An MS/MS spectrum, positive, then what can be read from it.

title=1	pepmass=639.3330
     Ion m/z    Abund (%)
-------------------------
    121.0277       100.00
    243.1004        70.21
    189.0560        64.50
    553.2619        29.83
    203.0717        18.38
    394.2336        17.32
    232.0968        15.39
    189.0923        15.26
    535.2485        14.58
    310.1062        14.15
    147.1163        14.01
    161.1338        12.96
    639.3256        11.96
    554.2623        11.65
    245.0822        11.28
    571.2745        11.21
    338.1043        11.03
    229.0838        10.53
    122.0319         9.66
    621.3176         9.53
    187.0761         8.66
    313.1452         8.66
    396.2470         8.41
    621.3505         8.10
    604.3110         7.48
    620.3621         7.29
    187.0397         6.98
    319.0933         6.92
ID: Fragments with one fitting formula: 147.1163 C11H15+. Formula: undetermined. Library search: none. Elutes at 607 s.

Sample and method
Sample origin: Citrus sinensis
Instrument: maXis 4G
Preparation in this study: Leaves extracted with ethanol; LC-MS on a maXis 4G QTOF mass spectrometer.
Material: leaf
Extract: ethanol
Method: maXis 4G LC-MS
Title: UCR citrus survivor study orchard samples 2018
